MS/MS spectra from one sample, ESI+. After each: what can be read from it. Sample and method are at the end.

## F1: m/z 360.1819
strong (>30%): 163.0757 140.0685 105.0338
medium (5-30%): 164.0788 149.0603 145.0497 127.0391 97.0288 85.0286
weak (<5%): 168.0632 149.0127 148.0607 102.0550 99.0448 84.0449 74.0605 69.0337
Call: Ion formula probably C20H26NO5+. RT = 26 s.
Fragment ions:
- 85.0286 = C4H5O2+
- 97.0288 = C5H5O2+
- 105.0338 = C7H5O+
- 127.0391 = C6H7O3+
- 145.0497 = C6H9O4+
- 149.0603 = C9H9O2+
- 163.0757 = C10H11O2+ (C10H15NO3 lost)

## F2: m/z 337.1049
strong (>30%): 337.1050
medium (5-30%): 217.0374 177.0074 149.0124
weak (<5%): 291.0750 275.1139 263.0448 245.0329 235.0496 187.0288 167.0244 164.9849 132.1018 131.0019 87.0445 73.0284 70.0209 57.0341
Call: Ion formula probably C18H18NaO5+. A better scan would help confirm this. RT = 27 s

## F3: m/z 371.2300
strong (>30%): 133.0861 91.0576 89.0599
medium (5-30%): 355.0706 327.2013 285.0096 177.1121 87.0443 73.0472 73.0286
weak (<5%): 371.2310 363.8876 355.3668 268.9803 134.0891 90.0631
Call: [M+H]+ of C16H34O9; best candidate, uncertain: Octaethylene glycol, OCCOCCOCCOCCOCCOCCOCCOCCO. Likely class: Organooxygen compounds. RT = 4 s.
Fragment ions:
- 73.0286 = C3H5O2+
- 87.0443 = C4H7O2+
- 89.0599 = C4H9O2+
- 133.0861 = C6H13O3+
- 177.1121 = C8H17O4+ (C8H18O5 lost)
- 327.2013 = C14H31O8+ (C2H4O lost)
- 371.2310 = C16H35O9+ (precursor)
Chance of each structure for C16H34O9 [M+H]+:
- Octaethylene glycol, OCCOCCOCCOCCOCCOCCOCCOCCO, p=51%
- other, p=49%

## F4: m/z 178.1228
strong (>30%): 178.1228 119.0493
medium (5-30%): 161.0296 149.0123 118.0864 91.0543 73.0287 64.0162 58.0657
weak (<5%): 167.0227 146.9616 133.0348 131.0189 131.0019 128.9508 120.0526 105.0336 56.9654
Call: Tentatively trimethyl(phenacyl)azanium, C[N+](C)(C)CC(=O)c1ccccc1 or a related isomer (C11H16NO, [M]+). RT = 15 s.
Fragment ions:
- 58.0657 = C3H8N+ (C8H8O lost)
- 91.0543 = C7H7+ (C4H9NO lost)
- 105.0336 = C7H5O+ (C4H11N lost)
- 119.0493 = C8H7O+ (C3H9N lost)
- 178.1228 = C11H16NO+ (precursor)
Chance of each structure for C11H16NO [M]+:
- trimethyl(phenacyl)azanium, C[N+](C)(C)CC(=O)c1ccccc1, p=50%
- other, p=50%

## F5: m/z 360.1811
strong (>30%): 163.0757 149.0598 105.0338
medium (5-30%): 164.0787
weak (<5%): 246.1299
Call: [M+NH4]+ of C20H22O5; best candidate, uncertain: Di(propylene glycol) dibenzoate, CC(COCC(C)OC(=O)c1ccccc1)OC(=O)c1ccccc1. Likely class: Benzene and substituted derivatives. RT = 4 s.
Fragment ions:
- 105.0338 = C7H5O+
- 149.0598 = C9H9O2+
- 163.0757 = C10H11O2+ (C10H15NO3 lost)
Chance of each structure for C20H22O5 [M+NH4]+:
- Di(propylene glycol) dibenzoate, CC(COCC(C)OC(=O)c1ccccc1)OC(=O)c1ccccc1, p=62%
- 2-(2-benzoyloxypropoxy)propyl benzoate, CC(COC(=O)c1ccccc1)OCC(C)OC(=O)c1ccccc1, p=14%
- 2-(1-benzoyloxypropan-2-yloxy)propyl benzoate, CC(COC(=O)c1ccccc1)OC(C)COC(=O)c1ccccc1, p=6%
- 3-(3-benzoyloxypropoxy)propyl benzoate, O=C(OCCCOCCCOC(=O)c1ccccc1)c1ccccc1, p=4%
- other, p=14%

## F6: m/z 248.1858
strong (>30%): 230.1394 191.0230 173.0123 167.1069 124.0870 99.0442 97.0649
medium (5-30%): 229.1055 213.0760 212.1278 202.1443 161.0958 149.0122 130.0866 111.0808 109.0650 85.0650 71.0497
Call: The ion is C12H26NO4+. A better scan would help confirm this. RT = 34 s

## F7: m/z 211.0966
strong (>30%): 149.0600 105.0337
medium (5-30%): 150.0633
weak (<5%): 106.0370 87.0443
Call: Tentatively 2-(2-Hydroxyethoxy)ethyl benzoate, O=C(OCCOCCO)c1ccccc1 or a related isomer (C11H14O4, [M+H]+). Likely class: Benzene and substituted derivatives. RT = 14 s.
Fragment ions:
- 105.0337 = C7H5O+ (C4H10O3 lost)
- 149.0600 = C9H9O2+ (C2H6O2 lost)
Chance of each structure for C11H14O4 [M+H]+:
- 2-(2-Hydroxyethoxy)ethyl benzoate, O=C(OCCOCCO)c1ccccc1, p=44%
- other, p=56%

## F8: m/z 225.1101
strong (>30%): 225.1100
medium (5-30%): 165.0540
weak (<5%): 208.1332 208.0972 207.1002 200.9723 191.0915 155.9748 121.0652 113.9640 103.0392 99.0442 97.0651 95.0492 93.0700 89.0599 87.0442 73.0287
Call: Precursor loses H2O to 207.1002. Fragments with one fitting formula: 103.0392 C4H7O3+, 97.0651 C6H9O+, 89.0599 C4H9O2+, 87.0442 C4H7O2+, 73.0287 C3H5O2+. Formula: undetermined. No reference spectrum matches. RT = 32 s

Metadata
Species: Homo sapiens
MS platform: Q Exactive
This injection: material: feces; method: C18 reverse phase, positive ESI, Q Exactive; time: day 1; extract: ethanol-water (9:1)
